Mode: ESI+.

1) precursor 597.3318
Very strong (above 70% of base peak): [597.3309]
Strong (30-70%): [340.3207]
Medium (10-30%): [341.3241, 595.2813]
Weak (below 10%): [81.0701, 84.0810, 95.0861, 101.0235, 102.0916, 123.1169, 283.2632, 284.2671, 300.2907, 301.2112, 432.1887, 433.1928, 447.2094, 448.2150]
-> By mass alone: 123.1169 C9H15+, 84.0810 C5H10N+, 81.0701 C6H9+. tR 19.4 min.

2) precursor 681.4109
Very strong (above 70% of base peak): [681.4112 [C42H58NaO6+ precursor]]
Weak (below 10%): [67.0537 [C5H7+], 109.1013 [C8H13+], 449.2803 [C31H38NaO+], 467.2901 [C31H40NaO2+], 509.3018 [C33H42NaO3+ loss of C9H16O3], 527.3121 [C33H44NaO4+ loss of C9H14O2], 528.3146, 529.3205, 589.3493, 603.3798 [C40H52NaO3+ loss of C2H6O3], 604.3828, 605.3865, 621.3919 [C40H54NaO4+ loss of C2H4O2], 622.3929, 643.2919, 663.4005 [C42H56NaO5+ loss of H2O], 664.4048]
-> Likely Fucoxanthin, CC(=O)OC1CC(C)(C)C(=C=CC(C)=CC=CC(C)=CC=CC=C(C)C=CC=C(C)C(=O)CC23OC2(C)CC(O)CC3(C)C)C(C)(O)C1 (C42H58O6, [M+Na]+). Likely class: Prenol lipids. Confidence 0.81. tR 19.5 min.
Ranked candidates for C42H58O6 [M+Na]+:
  Fucoxanthin, CC(=O)OC1CC(C)(C)C(=C=CC(C)=CC=CC(C)=CC=CC=C(C)C=CC=C(C)C(=O)CC23OC2(C)CC(O)CC3(C)C)C(C)(O)C1, p=0.81
  CC(=O)OC1CC(C)(C)C2(C=CC(C)=CC=CC(C)=CC=CC=C(C)C=CC=C(C)C(=O)CC34OC3(C)CC(O)CC4(C)C)OC2(C)C1, p=0.03
  something else, p=0.16

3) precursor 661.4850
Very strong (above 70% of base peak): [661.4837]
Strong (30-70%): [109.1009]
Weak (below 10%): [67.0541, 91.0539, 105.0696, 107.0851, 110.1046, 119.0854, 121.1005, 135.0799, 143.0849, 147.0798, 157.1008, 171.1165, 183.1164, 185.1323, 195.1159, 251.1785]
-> By mass alone: 171.1165 C13H15+, 157.1008 C12H13+, 119.0854 C9H11+, 109.1009 C8H13+, 107.0851 C8H11+, 105.0696 C8H9+, 91.0539 C7H7+, 67.0541 C5H7+. Tentative formulas, best first: C43H65O5+ (score 0.12, explains 95%). tR 19.6 min.

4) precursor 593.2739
Very strong (above 70% of base peak): [593.2749 [C35H37N4O5+ precursor]]
Medium (10-30%): [431.1858, 445.2013, 446.2073 [C26H28N3O4+ loss of C9H9NO], 533.2540 [C33H33N4O3+ loss of C2H4O2]]
Weak (below 10%): [403.1904, 417.1702, 417.2063, 418.2125 [C25H28N3O3+ loss of C10H9NO2], 419.2216, 431.2221, 432.1913 [C25H26N3O4+ loss of C10H11NO], 433.2377, 447.2152 [C28H31O5+ loss of C7H6N4], 459.2171, 460.2240 [C27H30N3O4+ loss of C8H7NO], 461.2312, 534.2571]
-> C35H37N4O5+; most likely C35H36N4O5 as [M+H]+. No structure assigned. This scan alone may not settle the call. Confidence 0.76. tR 19.6 min.

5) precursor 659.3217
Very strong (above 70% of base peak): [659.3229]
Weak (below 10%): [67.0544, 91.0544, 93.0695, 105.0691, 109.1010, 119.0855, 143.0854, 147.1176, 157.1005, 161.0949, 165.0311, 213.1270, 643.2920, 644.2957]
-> By mass alone: 147.1176 C11H15+, 143.0854 C11H11+, 119.0855 C9H11+, 109.1010 C8H13+, 93.0695 C7H9+, 91.0544 C7H7+, 67.0544 C5H7+. Tentative formulas, best first: C37H48NaO9+ (score 0.10, explains 100%). tR 19.6 min.

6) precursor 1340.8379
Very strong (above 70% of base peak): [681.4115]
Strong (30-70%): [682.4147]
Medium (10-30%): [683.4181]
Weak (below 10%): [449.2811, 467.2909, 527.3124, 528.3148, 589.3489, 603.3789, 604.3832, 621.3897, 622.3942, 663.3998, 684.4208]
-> Best ion formula, uncertain: C84H116NaO12+. What was isolated is the M+1 isotope of that ion. tR 19.8 min.

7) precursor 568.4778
Very strong (above 70% of base peak): [89.0596, 133.0860]
Strong (30-70%): [177.1120, 327.2014 [C14H31O8+], 495.3875 [C26H55O8+ loss of C4H11N], 568.4763 [C30H66NO8+ precursor]]
Medium (10-30%): [71.0854 [C5H11+], 85.1007 [C6H13+], 169.1953 [C12H25+], 213.2209 [C14H29O+], 221.1386, 226.9513, 257.2471 [C16H33O2+], 301.2727 [C18H37O3+], 496.3916]
Weak (below 10%): [99.1167 [C7H15+], 283.1745 [C12H27O7+], 328.2036]
-> Tentatively CCCCCCCCCCCCCCCCOCCOCCOCCOCCOCCOCCOCCO or a related isomer (C30H62O8, [M+NH4]+). Confidence 0.52. tR 19.8 min.
Ranked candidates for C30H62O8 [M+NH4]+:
  CCCCCCCCCCCCOCCOCCOCCOCCOCCOCCOCCOC(C)(C)C (in silico), p=0.11
  CCCCCCCCCCCCOCCOCCOCCOCCOCCOCCOCCOCCCC, p=0.06
  CCCCCCCCCCCCCCCCOCCOCCOCCOCCOCCOCCOCCO, p=0.04
  something else, p=0.79

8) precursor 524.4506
Very strong (above 70% of base peak): [89.0596, 133.0857, 451.3619 [C24H51O7+ loss of C4H11N]]
Strong (30-70%): [177.1121, 257.2473 [C16H33O2+], 283.1751 [C12H27O7+]]
Medium (10-30%): [71.0853 [C5H11+], 85.1008 [C6H13+], 169.1951 [C12H25+], 213.2210 [C14H29O+], 221.1388, 301.2732, 452.3669, 524.4501 [C28H62NO7+ precursor]]
Weak (below 10%): [99.1163 [C7H15+], 195.1227 [C8H19O5+], 239.1479 [C10H23O6+], 284.1780]
-> C28H62NO7+; most likely C28H58O7 as [M+NH4]+. No structure assigned. Confidence 0.96. tR 19.9 min.
Ranked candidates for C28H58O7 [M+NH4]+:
  CCCCCCCCCCCCOCCOCCOCCOCCOCCOCCOC(C)(C)C (in silico), p=0.12
  something else, p=0.88

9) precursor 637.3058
Very strong (above 70% of base peak): [637.3038 [C33H51O8P2+ precursor]]
Medium (10-30%): [83.0489 [C5H7O+], 147.1166 [C11H15+]]
Weak (below 10%): [91.0541 [C7H7+], 98.9839 [H4O4P+], 105.0699 [C8H9+], 119.0855 [C9H11+], 132.0931 [C10H12+•], 151.0152 [C4H8O4P+], 171.0200 [C7H8O3P+], 175.0151 [C6H8O4P+], 213.0672 [C10H14O3P+], 227.0823 [C11H16O3P+], 231.0777 [C10H16O4P+], 337.0233 [C11H15O8P2+], 393.0853 [C15H23O8P2+], 449.1474 [C19H31O8P2+ loss of C14H20], 581.2414 [C29H43O8P2+ loss of C4H8]]
-> Best ion formula, uncertain: C33H51O8P2+. Confidence 0.55. tR 19.9 min.
Ranked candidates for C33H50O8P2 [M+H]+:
  CC(C)(C)c1ccc(OP2(=O)OCC3(CO2)COP(=O)(Oc2ccc(C(C)(C)C)cc2C(C)(C)C)OC3)c(C(C)(C)C)c1, p=0.30
  CC(C)(C)c1cccc(C(C)(C)C)c1OP1(=O)OCC2(CO1)COP(=O)(Oc1c(C(C)(C)C)cccc1C(C)(C)C)OC2 (in silico), p=0.05
  something else, p=0.65

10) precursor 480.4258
Very strong (above 70% of base peak): [89.0596, 133.0859, 239.1490 [C10H23O6+], 407.3360 [C22H47O6+ loss of C4H11N]]
Strong (30-70%): [177.1124]
Medium (10-30%): [71.0855 [C5H11+], 85.1009 [C6H13+], 169.1953 [C12H25+], 213.2215 [C14H29O+], 240.1518, 257.2472 [C16H33O2+], 408.3389]
Weak (below 10%): [99.1170 [C7H15+], 151.0967 [C6H15O4+], 195.1228 [C8H19O5+], 221.1376, 301.2737, 480.4242 [C26H58NO6+ precursor]]
-> Tentatively CCCCCCCCCCCCOCCOCCOCCOCCOCCOCCCC or a related isomer (C26H54O6, [M+NH4]+). Confidence 0.51. tR 20.0 min.

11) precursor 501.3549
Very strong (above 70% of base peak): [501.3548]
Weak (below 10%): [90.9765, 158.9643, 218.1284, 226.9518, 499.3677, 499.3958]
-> Ion formula C26H54KO6+; adduct and structure open. This ion alone may not settle the call. tR 20.0 min.

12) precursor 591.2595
Very strong (above 70% of base peak): [591.2598 [C35H35N4O5+ precursor]]
Medium (10-30%): [415.1908, 429.2081 [C29H25N4+ loss of C6H10O5]]
Weak (below 10%): [400.1678, 401.1748, 403.1910, 405.2053, 414.1822 [C25H24N3O3+ loss of C10H11NO2], 416.1961, 427.1913, 430.2116 [C26H28N3O3+ loss of C9H7NO2], 431.2204 [C28H31O4+ loss of C7H4N4O], 433.2390, 443.2214, 444.2284 [C27H30N3O3+ loss of C8H5NO2], 459.2174, 461.1964 [C29H25N4O2+ loss of C6H10O3], 475.2123 [C30H27N4O2+ loss of C5H8O3]]
-> Best ion formula, uncertain: C35H35N4O5+. Likely class: Tetrapyrroles and derivatives. Confidence 0.69. tR 20.1 min.
Ranked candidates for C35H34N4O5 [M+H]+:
  C=CC1=C(C)c2cc3[nH]c(cc4nc(cc5[nH]c(cc1n2)c(C)c5C(=O)CC(=O)OC)C(CCC(=O)O)=C4C)c(C)c3C=C, p=0.22
  C=Cc1c(C)c2cc3nc(c4c5nc(cc6[nH]c(cc1[nH]2)c(C)c6CC)C(C)=C5C(=O)OC(=O)C4)C1(CC1CC(=O)O)C3C, p=0.03
  something else, p=0.75

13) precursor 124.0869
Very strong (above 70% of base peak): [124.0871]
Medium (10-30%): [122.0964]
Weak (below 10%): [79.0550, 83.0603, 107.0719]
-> Best ion formula, uncertain: C6H10N3+. This scan alone may not settle the call. tR 20.1 min.

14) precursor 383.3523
Very strong (above 70% of base peak): [109.1012 [C8H13+]]
Medium (10-30%): [67.0543 [C5H7+], 81.0699 [C6H9+], 381.3344]
Weak (below 10%): [110.1044, 120.0574, 123.1169 [C9H15+], 127.1124 [C8H15O+], 368.3525]
-> C24H47O3+; most likely C24H46O3 as [M+H]+. No structure assigned. Confidence 0.79. tR 20.1 min.

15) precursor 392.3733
Very strong (above 70% of base peak): [89.0597, 151.0966 [C6H15O4+]]
Strong (30-70%): [133.0858, 319.2838 [C18H39O4+ loss of C4H11N]]
Medium (10-30%): [71.0854 [C5H11+]]
Weak (below 10%): [85.1010 [C6H13+], 90.0629, 97.1010, 99.1169 [C7H15+], 107.0710 [C4H11O3+], 113.1325 [C8H17+], 134.0896, 152.1001, 169.1953 [C12H25+], 213.2213, 257.2490, 320.2876, 351.3237]
-> Tentatively 1-[2-[2-(2-hexoxyethoxy)ethoxy]ethoxy]decane, CCCCCCCCCCOCCOCCOCCOCCCCCC or a related isomer (C22H46O4, [M+NH4]+). Likely class: Organooxygen compounds. Confidence 0.51. tR 20.4 min.

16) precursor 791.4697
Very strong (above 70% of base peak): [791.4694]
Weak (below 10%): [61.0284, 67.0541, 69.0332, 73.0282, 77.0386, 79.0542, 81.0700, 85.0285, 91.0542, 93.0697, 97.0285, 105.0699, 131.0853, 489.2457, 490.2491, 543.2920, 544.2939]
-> By mass alone: 131.0853 C10H11+, 105.0699 C8H9+, 93.0697 C7H9+, 91.0542 C7H7+, 85.0285 C4H5O2+, 81.0700 C6H9+, 79.0542 C6H7+, 77.0386 C6H5+, 73.0282 C3H5O2+, 67.0541 C5H7+, 61.0284 C2H5O2+. tR 20.5 min.

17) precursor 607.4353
Very strong (above 70% of base peak): [305.2110 [C19H29O3+]]
Strong (30-70%): [79.0543 [C6H7+], 91.0542 [C7H7+], 105.0697 [C8H9+], 133.1014 [C10H13+], 285.2211 [C20H29O+], 607.4349 [C39H59O5+ precursor]]
Medium (10-30%): [67.0543 [C5H7+], 81.0698 [C6H9+], 93.0697 [C7H9+], 95.0853 [C7H11+], 117.0696 [C9H9+], 119.0857 [C9H11+], 131.0856 [C10H11+], 145.1015 [C11H13+], 201.1630 [C15H21+], 267.2107 [C20H27+], 306.2146]
-> Best ion formula, uncertain: C39H59O5+. tR 20.5 min.

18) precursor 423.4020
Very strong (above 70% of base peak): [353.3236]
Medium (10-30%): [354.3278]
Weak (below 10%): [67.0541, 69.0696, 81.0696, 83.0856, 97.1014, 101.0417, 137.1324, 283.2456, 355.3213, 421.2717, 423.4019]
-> By mass alone: 137.1324 C10H17+, 69.0696 C5H9+. tR 20.5 min.

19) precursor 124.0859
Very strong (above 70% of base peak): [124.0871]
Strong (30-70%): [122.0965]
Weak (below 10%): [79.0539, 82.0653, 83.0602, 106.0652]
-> C6H10N3+; most likely C6H9N3 as [M+H]+. No structure assigned. tR 20.5 min.

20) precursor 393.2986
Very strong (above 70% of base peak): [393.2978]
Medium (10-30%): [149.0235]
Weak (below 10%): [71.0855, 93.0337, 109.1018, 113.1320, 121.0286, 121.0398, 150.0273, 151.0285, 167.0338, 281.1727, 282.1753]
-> Ion formula C22H42NaO4+; adduct and structure open. tR 20.9 min.

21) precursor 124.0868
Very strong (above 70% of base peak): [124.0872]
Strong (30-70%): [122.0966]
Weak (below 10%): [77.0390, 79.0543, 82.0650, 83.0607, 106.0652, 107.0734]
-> Best ion formula, uncertain: C6H10N3+. tR 21.0 min.

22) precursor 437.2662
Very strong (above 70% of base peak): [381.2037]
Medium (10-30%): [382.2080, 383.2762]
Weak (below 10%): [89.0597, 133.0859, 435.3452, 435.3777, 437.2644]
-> Precursor loses C4H8 to 381.2037. By mass alone: 89.0597 C4H9O2+. tR 21.3 min.

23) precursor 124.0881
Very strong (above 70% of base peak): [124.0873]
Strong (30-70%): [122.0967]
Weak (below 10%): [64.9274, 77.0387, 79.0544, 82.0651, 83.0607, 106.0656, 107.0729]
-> Best ion formula, uncertain: C6H10N3+. tR 21.4 min.

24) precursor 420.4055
Very strong (above 70% of base peak): [151.0967 [C6H15O4+]]
Strong (30-70%): [89.0598, 133.0861, 347.3152 [C20H43O4+ loss of C4H11N]]
Medium (10-30%): [71.0856 [C5H11+], 418.3723]
Weak (below 10%): [85.1014 [C6H13+], 113.1334 [C8H17+], 285.2803]
-> Tentatively 2-[2-(2-octadecoxyethoxy)ethoxy]ethanol, CCCCCCCCCCCCCCCCCCOCCOCCOCCO or a related isomer (C24H50O4, [M+NH4]+). Confidence 0.61. tR 21.5 min.
Ranked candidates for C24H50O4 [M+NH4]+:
  2-[2-(2-octadecoxyethoxy)ethoxy]ethanol, CCCCCCCCCCCCCCCCCCOCCOCCOCCO, p=0.61
  CC(C)CCCCCCCCCCCCCCCOCCOCCOCCO (in silico), p=0.03
  something else, p=0.36

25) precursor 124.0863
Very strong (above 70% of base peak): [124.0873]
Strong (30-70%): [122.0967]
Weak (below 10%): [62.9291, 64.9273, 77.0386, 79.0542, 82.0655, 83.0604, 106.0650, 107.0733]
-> Ion formula C6H10N3+; adduct and structure open. This scan alone may not settle the call. tR 21.6 min.

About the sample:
Organism or sample type: Pseudo-nitzschia multistriata
Acquired on: Bruker Daltonics maXis series
This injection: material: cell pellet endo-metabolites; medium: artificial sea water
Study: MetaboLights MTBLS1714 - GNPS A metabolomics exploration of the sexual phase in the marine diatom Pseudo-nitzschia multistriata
